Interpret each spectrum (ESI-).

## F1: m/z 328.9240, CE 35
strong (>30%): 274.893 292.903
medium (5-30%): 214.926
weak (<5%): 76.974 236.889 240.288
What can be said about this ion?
Likely inorganic or metal-containing ion. It comes off at 22.4 min.

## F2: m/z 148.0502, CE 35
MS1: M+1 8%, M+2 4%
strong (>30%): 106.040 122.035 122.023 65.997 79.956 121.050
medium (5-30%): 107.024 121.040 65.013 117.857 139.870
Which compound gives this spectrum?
Losses from the precursor: HCN to 121.040, C2H2O to 106.040. Formula: undetermined. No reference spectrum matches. It comes off at 22.2 min.

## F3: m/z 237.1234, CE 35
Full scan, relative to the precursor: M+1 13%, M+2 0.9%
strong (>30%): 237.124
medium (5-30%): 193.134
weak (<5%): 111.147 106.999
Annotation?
Tentative composition C12H17N2O3-. A better scan would help confirm this. It comes off at 21.8 min.

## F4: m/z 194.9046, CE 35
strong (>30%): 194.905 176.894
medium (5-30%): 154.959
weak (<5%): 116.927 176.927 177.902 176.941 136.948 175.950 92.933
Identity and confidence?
Likely inorganic or metal-containing ion. It comes off at 22.1 min.

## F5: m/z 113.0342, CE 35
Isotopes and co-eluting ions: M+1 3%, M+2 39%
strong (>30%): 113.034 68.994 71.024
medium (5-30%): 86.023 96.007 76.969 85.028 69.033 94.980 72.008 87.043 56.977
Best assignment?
Losses from the precursor: NH3 to 96.007, HCN to 86.023, C2H2O to 71.024. Formula: undetermined. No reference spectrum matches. It comes off at 22.5 min.

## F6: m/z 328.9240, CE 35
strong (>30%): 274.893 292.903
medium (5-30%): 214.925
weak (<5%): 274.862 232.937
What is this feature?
Likely inorganic or metal-containing ion. It comes off at 22.0 min.

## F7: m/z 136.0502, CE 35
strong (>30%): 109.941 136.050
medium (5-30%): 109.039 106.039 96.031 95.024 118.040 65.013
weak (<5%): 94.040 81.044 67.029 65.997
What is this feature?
Formula: undetermined. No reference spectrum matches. The spectrum may be mixed. It comes off at 22.1 min.

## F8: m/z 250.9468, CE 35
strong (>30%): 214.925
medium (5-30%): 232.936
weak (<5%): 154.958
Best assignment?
Likely inorganic or metal-containing ion. It comes off at 22.4 min.

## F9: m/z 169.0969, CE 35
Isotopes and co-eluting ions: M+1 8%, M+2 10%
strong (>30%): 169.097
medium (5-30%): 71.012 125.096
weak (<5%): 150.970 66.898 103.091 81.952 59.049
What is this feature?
Tentative composition C8H13N2O2-. The call may need more than this one scan. It comes off at 22.0 min.

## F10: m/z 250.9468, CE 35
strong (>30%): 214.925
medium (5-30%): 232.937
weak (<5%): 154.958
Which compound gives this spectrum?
Likely inorganic or metal-containing ion. It comes off at 22.0 min.

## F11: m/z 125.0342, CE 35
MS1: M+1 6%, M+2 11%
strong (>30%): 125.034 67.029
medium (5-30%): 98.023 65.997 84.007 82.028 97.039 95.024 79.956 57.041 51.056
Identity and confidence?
Losses from the precursor: HCN to 98.023, CO to 97.039, CH2O to 95.024, HNCO to 82.028. Formula: undetermined. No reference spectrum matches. It comes off at 22.1 min.

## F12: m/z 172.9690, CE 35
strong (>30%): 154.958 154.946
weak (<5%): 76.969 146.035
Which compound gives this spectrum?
Likely inorganic or metal-containing ion. It comes off at 22.2 min.

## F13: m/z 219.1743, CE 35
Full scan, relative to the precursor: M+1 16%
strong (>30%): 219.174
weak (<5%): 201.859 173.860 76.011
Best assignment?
Tentative composition C15H23O-. It comes off at 22.1 min.

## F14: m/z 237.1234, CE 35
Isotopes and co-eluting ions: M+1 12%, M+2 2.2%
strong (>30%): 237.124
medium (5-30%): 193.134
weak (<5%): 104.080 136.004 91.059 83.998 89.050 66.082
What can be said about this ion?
Tentative composition C12H17N2O3-. A better scan would help confirm this. It comes off at 22.2 min.
Peak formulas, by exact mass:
- 237.124: precursor
- 193.134: C11H17N2O- (CO2 lost)

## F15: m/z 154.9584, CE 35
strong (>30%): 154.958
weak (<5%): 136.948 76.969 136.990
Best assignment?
Likely inorganic or metal-containing ion. A better scan would help confirm this. It comes off at 22.1 min.

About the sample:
Organism: Mus musculus
MS platform: Thermo Q Exactive Orbitrap
Study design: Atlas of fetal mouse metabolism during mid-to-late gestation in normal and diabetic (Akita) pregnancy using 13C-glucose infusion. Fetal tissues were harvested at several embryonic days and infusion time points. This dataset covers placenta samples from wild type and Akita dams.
Run details: method: HILIC, polarity switching, 13C-glucose tracing; material: placenta; genotype: wild type; chromatography: HILIC; SeQuant ZIC-HILIC (150 x 2.1mm,5um)
Project: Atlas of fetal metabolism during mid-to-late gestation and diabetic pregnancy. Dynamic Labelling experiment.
